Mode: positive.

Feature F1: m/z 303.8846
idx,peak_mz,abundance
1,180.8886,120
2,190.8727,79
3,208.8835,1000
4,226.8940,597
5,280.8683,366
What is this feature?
Likely inorganic or metal-containing ion. (p = 0.80). It comes off at 19 s.

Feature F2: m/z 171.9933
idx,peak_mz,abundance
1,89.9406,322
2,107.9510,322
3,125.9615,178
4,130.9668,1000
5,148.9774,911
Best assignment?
Likely inorganic or metal-containing ion. (p = 0.80). It comes off at 20 s.

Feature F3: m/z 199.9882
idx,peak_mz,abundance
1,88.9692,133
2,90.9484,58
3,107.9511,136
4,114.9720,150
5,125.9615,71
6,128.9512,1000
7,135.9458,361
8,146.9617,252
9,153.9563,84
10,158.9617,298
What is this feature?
Likely inorganic or metal-containing ion. (p = 0.80). It comes off at 25 s.

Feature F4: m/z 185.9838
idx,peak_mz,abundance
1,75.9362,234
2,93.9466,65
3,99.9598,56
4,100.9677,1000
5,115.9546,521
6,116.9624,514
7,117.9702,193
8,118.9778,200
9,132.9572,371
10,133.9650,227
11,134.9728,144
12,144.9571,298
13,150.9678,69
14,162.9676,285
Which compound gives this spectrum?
Likely inorganic or metal-containing ion. (p = 0.80). It comes off at 31 s.

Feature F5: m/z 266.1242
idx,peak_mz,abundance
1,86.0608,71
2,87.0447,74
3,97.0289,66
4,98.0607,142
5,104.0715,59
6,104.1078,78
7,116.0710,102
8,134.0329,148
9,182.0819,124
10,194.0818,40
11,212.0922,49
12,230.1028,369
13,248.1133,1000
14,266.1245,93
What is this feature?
C10H20NO7+; most likely C10H19NO7 as [M+H]+. No structure assigned. It comes off at 35 s.

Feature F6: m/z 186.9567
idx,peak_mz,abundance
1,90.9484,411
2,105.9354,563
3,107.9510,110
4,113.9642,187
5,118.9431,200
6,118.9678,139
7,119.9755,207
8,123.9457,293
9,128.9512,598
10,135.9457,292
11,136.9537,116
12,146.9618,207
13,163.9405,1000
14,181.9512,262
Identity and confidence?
Likely inorganic or metal-containing ion. (p = 0.80). It comes off at 35 s.

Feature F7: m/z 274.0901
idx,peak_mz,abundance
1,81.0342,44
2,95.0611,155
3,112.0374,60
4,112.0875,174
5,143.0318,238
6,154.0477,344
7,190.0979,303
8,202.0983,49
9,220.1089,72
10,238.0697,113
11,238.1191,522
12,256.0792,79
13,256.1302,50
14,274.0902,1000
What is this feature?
Ion formula C9H17NNaO7+; adduct and structure open. It comes off at 36 s.

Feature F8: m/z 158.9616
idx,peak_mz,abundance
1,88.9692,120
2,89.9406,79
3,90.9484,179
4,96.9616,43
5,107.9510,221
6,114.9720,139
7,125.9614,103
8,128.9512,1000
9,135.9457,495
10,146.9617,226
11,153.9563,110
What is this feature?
Likely inorganic or metal-containing ion. (p = 0.80). It comes off at 36 s.

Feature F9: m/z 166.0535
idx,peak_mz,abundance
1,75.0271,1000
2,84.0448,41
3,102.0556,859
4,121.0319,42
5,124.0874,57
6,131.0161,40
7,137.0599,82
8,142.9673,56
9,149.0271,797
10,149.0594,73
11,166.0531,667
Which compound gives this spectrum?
Likely Methionine sulfoxide, C[S+]([O-])CCC(N)C(=O)O (C5H11NO3S, [M+H]+). Class: Carboxylic acids and derivatives. (p = 0.87). It comes off at 37 s.
Chance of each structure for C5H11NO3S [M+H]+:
- 87% Methionine sulfoxide, C[S+]([O-])CCC(N)C(=O)O
- 13% other
Annotated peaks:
- 75.0271 C3H7S+ (loss of C2H5NO3)
- 84.0448 C4H6NO+ (loss of CH6O2S)
- 102.0556 C4H8NO2+ (loss of CH4OS)
- 121.0319 C4H9O2S+ (loss of CH3NO)
- 131.0161 C5H7O2S+ (loss of H2O + NH3)
- 149.0271 C5H9O3S+ (loss of NH3)
- 166.0531 C5H12NO3S+ (precursor)

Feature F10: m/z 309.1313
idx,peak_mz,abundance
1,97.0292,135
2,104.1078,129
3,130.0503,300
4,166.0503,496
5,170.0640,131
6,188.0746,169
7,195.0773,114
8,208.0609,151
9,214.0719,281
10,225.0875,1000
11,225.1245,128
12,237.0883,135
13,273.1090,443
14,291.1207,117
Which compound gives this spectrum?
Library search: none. Formula: undetermined. Precursor loses H2O to 291.1207. Low-mass fragments fit 130.0503 C5H8NO3+, 104.1078 C5H14NO+, 97.0292 C5H5O2+. It comes off at 37 s.

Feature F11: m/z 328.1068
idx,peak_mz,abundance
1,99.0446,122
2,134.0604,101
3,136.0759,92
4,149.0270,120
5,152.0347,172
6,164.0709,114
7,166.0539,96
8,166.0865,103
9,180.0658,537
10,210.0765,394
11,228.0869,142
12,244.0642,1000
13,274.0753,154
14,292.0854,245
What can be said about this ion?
C11H22NO8S+; most likely C11H21NO8S as [M+H]+. No structure assigned. Class: Carboxylic acids and derivatives. (p = 0.92). It comes off at 38 s.
Chance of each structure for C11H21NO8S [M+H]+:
- 13% CS(=O)CCC(NCC(=O)C(O)C(O)C(O)CO)C(=O)O (in silico)
- 87% other
Annotated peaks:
- 99.0446 C5H7O2+
- 134.0604 C8H8NO+
- 136.0759 C8H10NO+
- 149.0270 C5H9O3S+
- 152.0347 C7H6NO3+
- 164.0709 C9H10NO2+
- 166.0539 C5H12NO3S+
- 166.0865 C9H12NO2+
- 180.0658 C9H10NO3+
- 210.0765 C10H12NO4+
- 274.0753 C11H16NO5S+ (loss of 3 H2O)

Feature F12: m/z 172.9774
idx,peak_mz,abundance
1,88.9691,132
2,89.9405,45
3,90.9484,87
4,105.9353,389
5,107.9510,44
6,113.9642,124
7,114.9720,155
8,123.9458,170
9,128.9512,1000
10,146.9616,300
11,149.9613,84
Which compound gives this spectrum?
Likely inorganic or metal-containing ion. (p = 0.80). It comes off at 39 s.

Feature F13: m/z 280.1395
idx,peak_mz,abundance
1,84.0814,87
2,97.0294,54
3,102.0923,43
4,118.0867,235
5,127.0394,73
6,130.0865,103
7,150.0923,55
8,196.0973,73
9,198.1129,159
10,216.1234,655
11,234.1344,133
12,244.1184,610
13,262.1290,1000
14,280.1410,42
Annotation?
C11H22NO7+; most likely C11H21NO7 as [M+H]+. No structure assigned. Class: Carboxylic acids and derivatives. (p = 0.99). It comes off at 48 s.
Chance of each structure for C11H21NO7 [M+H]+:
- 16% N-(1-Deoxy-1-fructosyl)valine, CC(C)C(NCC1(O)OC(CO)C(O)C1O)C(=O)O
- 8% CC(C)C(NCC(=O)C(O)C(O)C(O)CO)C(=O)O
- 7% N-(1-deoxy-fructopyranos-1-yl)-valine betaine, CC(C)C(NCC1(O)OCC(O)C(O)C1O)C(=O)O
- 69% other
Annotated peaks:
- 84.0814 C5H10N+
- 97.0294 C5H5O2+
- 102.0923 C5H12NO+
- 118.0867 C5H12NO2+
- 127.0394 C6H7O3+
- 130.0865 C6H12NO2+
- 150.0923 C9H12NO+
- 196.0973 C10H14NO3+ (loss of CH8O4)
- 198.1129 C10H16NO3+ (loss of CH6O4)
- 216.1234 C10H18NO4+ (loss of CH2O2 + H2O)
- 234.1344 C10H20NO5+ (loss of CH2O2)
- 244.1184 C11H18NO5+ (loss of 2 H2O)
- 280.1410 C11H22NO7+ (precursor)

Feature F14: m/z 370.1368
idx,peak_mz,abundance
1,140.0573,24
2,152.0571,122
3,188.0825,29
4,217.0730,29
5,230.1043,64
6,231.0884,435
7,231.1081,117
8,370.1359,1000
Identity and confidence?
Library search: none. Formula: undetermined. It comes off at 49 s.

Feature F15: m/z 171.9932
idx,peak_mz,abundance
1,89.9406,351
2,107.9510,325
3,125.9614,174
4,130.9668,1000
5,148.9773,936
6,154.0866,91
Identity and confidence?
Likely inorganic or metal-containing ion. (p = 0.80). It comes off at 74 s.

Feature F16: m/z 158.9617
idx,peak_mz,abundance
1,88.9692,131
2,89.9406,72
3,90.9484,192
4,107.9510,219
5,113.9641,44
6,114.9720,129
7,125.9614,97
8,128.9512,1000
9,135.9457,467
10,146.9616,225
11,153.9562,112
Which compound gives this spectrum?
Likely inorganic or metal-containing ion. (p = 0.80). It comes off at 78 s.

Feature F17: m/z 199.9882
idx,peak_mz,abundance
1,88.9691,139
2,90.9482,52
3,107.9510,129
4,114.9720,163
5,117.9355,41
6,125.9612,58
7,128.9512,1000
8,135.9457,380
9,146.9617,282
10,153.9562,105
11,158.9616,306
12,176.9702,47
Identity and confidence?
Likely inorganic or metal-containing ion. (p = 0.80). It comes off at 81 s.

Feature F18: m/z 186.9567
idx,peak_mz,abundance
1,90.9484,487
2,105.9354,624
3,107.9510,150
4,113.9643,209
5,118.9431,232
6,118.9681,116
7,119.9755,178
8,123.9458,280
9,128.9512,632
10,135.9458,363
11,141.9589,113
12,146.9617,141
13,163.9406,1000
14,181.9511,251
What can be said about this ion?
Likely inorganic or metal-containing ion. (p = 0.80). It comes off at 84 s.

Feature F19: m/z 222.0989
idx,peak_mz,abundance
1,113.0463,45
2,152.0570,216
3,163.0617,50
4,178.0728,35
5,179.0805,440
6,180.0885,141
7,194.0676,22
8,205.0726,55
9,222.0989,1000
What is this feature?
Likely 6-Acetylhomopterin, CC(=O)C1=Nc2c(nc(N)[nH]c2=O)NCC1 (C9H11N5O2, [M+H]+). (p = 0.72). It comes off at 93 s.
Chance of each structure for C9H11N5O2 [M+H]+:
- 72% 6-Acetylhomopterin, CC(=O)C1=Nc2c(nc(N)[nH]c2=O)NCC1
- 28% other
Annotated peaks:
- 152.0570 C5H6N5O+ (loss of C4H6O)
- 163.0617 C7H7N4O+ (loss of C2H5NO)
- 178.0728 C7H8N5O+ (loss of C2H4O)
- 179.0805 C7H9N5O+•
- 180.0885 C7H10N5O+ (loss of C2H2O)
- 194.0676 C7H8N5O2+ (loss of C2H4)
- 205.0726 C9H9N4O2+ (loss of NH3)
- 222.0989 C9H12N5O2+ (precursor)

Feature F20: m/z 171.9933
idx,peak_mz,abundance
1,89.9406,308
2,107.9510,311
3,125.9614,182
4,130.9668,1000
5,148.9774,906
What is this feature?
Likely inorganic or metal-containing ion. (p = 0.80). It comes off at 101 s.

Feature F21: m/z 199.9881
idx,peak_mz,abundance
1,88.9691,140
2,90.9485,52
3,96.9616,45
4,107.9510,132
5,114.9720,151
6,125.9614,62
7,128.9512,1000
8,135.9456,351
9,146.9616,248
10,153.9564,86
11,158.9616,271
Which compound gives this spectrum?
Likely inorganic or metal-containing ion. (p = 0.80). It comes off at 110 s.

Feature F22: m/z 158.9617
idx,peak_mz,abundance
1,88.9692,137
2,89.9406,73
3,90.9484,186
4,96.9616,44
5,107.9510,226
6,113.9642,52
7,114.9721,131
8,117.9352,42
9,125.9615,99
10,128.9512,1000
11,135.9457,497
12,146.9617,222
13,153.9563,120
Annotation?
Likely inorganic or metal-containing ion. (p = 0.80). It comes off at 129 s.

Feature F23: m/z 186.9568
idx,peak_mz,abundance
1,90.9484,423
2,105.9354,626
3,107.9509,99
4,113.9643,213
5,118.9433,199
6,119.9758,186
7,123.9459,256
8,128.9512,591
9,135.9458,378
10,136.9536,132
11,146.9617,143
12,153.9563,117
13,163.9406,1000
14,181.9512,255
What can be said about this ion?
Likely inorganic or metal-containing ion. (p = 0.80). It comes off at 140 s.

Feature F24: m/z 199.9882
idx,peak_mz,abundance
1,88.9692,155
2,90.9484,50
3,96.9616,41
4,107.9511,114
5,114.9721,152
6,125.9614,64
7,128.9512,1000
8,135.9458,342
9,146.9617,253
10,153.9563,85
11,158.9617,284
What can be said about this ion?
Likely inorganic or metal-containing ion. (p = 0.80). It comes off at 152 s.

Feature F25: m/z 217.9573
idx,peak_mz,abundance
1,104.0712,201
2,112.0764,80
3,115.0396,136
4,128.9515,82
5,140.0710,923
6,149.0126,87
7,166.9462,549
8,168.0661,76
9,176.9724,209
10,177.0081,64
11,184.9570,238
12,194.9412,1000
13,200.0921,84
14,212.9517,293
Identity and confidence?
Reads as iron adduct ion (FeC5H8NO3S+). (p = 0.81). It comes off at 152 s.

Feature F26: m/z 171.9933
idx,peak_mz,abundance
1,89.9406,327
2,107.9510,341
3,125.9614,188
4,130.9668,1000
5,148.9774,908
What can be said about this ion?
Likely inorganic or metal-containing ion. (p = 0.80). It comes off at 156 s.

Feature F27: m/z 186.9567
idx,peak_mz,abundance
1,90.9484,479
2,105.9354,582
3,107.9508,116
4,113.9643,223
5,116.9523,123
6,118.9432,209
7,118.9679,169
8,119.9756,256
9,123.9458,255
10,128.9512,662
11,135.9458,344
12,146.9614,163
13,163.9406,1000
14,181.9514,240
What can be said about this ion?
Likely inorganic or metal-containing ion. (p = 0.80). It comes off at 161 s.

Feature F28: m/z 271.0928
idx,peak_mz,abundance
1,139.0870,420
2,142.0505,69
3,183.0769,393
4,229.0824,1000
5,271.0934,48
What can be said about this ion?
C11H15N2O6+; most likely C11H14N2O6 as [M+H]+. No structure assigned. Class: Carboxylic acids and derivatives. (p = 0.88). It comes off at 165 s.
Annotated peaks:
- 139.0870 C7H11N2O+
- 142.0505 C6H8NO3+
- 183.0769 C8H11N2O3+ (loss of C3H4O3)
- 229.0824 C9H13N2O5+ (loss of C2H2O)
- 271.0934 C11H15N2O6+ (precursor)

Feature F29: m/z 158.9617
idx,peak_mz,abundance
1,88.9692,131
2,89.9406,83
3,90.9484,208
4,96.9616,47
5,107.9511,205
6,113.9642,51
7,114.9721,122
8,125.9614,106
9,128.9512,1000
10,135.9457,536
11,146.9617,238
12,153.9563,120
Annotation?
Likely inorganic or metal-containing ion. (p = 0.80). It comes off at 180 s.

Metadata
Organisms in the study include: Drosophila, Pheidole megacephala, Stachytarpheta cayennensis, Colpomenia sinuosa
Acquired on: Q Exactive
Extract: methanol-water (4:1)
Latitude and longitude as deposited: 21.62 N, 158.02 W
Method: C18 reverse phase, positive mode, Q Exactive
Material: insect
Project: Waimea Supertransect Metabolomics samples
